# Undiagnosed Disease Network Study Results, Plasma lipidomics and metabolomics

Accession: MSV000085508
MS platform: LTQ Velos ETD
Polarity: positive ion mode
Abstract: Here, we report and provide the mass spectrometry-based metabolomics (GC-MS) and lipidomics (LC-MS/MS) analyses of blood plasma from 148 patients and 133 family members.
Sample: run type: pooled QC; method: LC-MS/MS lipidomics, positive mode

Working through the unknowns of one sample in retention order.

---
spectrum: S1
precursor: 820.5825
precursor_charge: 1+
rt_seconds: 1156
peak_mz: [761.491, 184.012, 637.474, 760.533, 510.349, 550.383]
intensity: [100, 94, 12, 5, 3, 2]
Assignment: Ion formula probably C47H83NO8P+. A better scan would help confirm this.

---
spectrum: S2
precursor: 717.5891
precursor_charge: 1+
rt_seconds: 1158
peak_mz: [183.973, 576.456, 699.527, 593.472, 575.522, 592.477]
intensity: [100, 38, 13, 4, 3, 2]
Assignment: Ion formula probably C40H82N2O6P+. A better scan would help confirm this. Some main peaks are unassigned, so the spectrum may be mixed.

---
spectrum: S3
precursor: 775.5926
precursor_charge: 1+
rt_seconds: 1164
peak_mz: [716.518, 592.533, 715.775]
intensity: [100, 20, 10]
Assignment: Ion formula probably C42H84N2O8P+. A better scan would help confirm this.

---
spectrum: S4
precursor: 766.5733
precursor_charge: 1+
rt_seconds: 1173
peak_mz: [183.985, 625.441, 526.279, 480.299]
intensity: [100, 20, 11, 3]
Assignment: Ion formula probably C44H81NO7P+. Some main peaks are unassigned, so the spectrum may be mixed.

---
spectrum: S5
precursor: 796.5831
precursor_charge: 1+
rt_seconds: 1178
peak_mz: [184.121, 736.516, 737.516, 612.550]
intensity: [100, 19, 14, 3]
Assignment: Ion formula probably C45H83NO8P+. A better scan would help confirm this. Some main peaks are unassigned, so the spectrum may be mixed.

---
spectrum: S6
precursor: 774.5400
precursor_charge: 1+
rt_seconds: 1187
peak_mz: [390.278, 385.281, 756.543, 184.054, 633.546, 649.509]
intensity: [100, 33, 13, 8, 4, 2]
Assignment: Ion formula probably C45H77NO7P+. Estimated probability 0.60.
Peak assignments: 390.278: C27H36NO+

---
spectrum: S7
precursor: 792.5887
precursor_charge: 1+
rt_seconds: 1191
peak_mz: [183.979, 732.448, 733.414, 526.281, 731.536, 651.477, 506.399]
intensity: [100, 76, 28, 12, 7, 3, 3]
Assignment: A weak lead: PC 38:4, C46H84NO8P, [M+H-H2O]+. Some main peaks are unassigned, so the spectrum may be mixed.

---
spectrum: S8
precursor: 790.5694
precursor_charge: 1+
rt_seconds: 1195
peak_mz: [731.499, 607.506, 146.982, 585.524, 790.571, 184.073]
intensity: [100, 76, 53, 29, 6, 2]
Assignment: Ion C44H82NNaO7P+, likely [M+Na]+ of C44H82NO7P; structure open. Class: Glycerophospholipids. Estimated probability 0.75.
Peak assignments: 146.982: C2H5NaO4P+ | 585.524: C39H69O3+ | 731.499: C41H73NaO7P+ | 790.571: C44H82NNaO7P+ precursor

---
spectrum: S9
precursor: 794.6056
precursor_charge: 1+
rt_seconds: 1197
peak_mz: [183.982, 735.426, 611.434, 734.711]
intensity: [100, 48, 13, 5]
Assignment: Ion formula probably C46H85NO7P+. A better scan would help confirm this. Some main peaks are unassigned, so the spectrum may be mixed.

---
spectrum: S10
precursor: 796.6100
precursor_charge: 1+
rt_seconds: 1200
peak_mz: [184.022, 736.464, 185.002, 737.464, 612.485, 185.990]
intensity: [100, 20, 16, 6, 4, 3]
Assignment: Ion formula probably C46H85NO7P+. The selected precursor is its M+2 isotope peak.

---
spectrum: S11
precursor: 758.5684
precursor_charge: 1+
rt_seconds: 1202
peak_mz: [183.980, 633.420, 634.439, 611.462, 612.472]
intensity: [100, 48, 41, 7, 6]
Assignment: Ion C42H81NO8P+, likely [M+H]+ of C42H80NO8P; structure open. Class: Glycerophospholipids. Estimated probability 0.71.
Peak assignments: 611.462: C32H68O8P+

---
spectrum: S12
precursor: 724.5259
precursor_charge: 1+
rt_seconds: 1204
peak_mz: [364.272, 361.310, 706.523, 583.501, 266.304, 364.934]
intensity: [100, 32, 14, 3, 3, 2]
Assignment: Ion formula C41H75NO7P+; adduct and structure open. A better scan would help confirm this.

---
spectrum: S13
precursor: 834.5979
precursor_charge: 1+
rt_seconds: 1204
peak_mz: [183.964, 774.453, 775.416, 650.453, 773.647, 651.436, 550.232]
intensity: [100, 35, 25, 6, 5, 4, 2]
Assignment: Ion formula probably C48H85NO8P+. A better scan would help confirm this. Estimated probability 0.72.
Peak assignments: 183.964: C2H3NO7P+ | 650.453: C37H65NO6P+ | 651.436: C37H64O7P+

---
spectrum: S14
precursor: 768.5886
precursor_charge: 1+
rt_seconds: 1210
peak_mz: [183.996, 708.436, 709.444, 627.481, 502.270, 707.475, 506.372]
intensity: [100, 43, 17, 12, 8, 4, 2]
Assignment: Ion formula probably C44H83NO7P+. A better scan would help confirm this.

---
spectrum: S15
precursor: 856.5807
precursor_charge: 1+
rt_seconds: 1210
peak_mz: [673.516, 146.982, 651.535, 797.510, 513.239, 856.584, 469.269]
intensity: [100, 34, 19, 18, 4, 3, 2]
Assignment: A weak lead: PC 40:6, C48H84NO8P, [M+Na]+. Estimated probability 0.61.
Peak assignments: 146.982: C2H5NaO4P+ | 651.535: C43H71O4+ | 797.510: C45H75NaO8P+ | 856.584: C48H84NNaO8P+ precursor

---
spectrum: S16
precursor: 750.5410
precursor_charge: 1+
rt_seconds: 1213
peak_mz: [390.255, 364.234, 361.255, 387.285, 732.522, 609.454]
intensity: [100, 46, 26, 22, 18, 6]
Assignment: Ion formula probably C43H77NO7P+.

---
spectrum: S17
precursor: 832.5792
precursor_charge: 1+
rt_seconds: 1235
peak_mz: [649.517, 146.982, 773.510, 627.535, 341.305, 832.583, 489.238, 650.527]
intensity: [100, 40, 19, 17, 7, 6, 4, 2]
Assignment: A weak lead: PC 38:4, C46H84NO8P, [M+Na]+. Estimated probability 0.50.
Peak assignments: 146.982: C2H5NaO4P+ | 341.305: C21H41O3+ | 489.238: C25H39NaO6P+ | 627.535: C41H71O4+ | 773.510: C43H75NaO8P+ | 832.583: C46H84NNaO8P+ precursor

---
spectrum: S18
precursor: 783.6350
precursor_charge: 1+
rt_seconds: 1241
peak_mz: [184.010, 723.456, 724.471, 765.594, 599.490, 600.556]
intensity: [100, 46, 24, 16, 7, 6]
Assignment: Ion formula probably C45H88N2O6P+. A better scan would help confirm this. Some main peaks are unassigned, so the spectrum may be mixed.

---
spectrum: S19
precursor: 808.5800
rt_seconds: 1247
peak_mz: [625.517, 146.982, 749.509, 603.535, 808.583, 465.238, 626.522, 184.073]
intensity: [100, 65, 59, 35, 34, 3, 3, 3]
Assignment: Ion formula C44H84NNaO8P+; adduct and structure open. Estimated probability 0.95.
Peak assignments: 146.982: C2H5NaO4P+ | 603.535: C39H71O4+ | 749.509: C41H75NaO8P+ | 808.583: C44H84NNaO8P+ precursor

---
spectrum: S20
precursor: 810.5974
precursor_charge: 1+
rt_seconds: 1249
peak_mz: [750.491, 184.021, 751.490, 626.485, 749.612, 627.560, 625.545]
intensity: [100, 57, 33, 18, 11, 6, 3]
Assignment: Ion formula probably C46H85NO8P+. A better scan would help confirm this. Some main peaks are unassigned, so the spectrum may be mixed.

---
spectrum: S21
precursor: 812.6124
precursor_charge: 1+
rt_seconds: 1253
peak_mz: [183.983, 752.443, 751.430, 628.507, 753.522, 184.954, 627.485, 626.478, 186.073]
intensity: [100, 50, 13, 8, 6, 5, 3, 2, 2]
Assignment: Ion formula probably C46H87NO8P+. A better scan would help confirm this. Some main peaks are unassigned, so the spectrum may be mixed.

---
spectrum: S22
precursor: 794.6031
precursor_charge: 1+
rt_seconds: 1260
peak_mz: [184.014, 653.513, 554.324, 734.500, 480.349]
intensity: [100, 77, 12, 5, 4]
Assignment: Ion formula probably C46H85NO7P+. Class: Glycerophospholipids. A better scan would help confirm this. Estimated probability 0.78.
Peak assignments: 554.324: C29H49NO7P+ | 653.513: C38H72NO5P+•

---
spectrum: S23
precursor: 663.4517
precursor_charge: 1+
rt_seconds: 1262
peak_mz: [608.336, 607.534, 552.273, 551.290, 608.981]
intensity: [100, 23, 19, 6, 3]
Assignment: Ion formula C42H64O4P+; adduct and structure open. A better scan would help confirm this. Some main peaks are unassigned, so the spectrum may be mixed.

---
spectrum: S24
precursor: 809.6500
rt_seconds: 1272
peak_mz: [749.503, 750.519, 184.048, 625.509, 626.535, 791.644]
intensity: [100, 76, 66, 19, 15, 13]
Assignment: Ion formula probably C47H90N2O6P+. A better scan would help confirm this. Some main peaks are unassigned, so the spectrum may be mixed.

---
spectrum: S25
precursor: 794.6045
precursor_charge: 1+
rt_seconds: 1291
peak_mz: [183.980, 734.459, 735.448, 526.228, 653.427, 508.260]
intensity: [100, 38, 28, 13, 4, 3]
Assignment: Ion C46H85NO7P+, likely [M+H]+ of C46H84NO7P; structure open. A better scan would help confirm this. Estimated probability 0.74.

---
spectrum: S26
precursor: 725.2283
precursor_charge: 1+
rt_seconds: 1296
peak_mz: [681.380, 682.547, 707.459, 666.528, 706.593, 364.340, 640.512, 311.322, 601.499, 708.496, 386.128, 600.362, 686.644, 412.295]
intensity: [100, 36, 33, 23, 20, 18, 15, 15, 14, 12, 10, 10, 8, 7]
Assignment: Ion formula probably C33H41O18+. A better scan would help confirm this. Some main peaks are unassigned, so the spectrum may be mixed.

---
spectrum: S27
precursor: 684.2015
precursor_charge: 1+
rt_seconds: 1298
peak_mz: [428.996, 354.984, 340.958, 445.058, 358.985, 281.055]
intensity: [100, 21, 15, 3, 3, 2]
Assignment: Likely siloxane background ion. A better scan would help confirm this. Estimated probability 0.93.

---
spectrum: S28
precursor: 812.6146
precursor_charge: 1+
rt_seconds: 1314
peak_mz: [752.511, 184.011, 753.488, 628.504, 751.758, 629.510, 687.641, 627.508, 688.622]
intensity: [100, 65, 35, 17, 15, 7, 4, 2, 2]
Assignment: Ion formula C46H87NO8P+; adduct and structure open. A better scan would help confirm this. Some main peaks are unassigned, so the spectrum may be mixed.

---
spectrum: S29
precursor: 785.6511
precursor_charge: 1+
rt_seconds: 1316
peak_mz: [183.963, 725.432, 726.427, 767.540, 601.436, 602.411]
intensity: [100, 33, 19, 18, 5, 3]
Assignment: Ion formula probably C45H90N2O6P+. Some main peaks are unassigned, so the spectrum may be mixed.
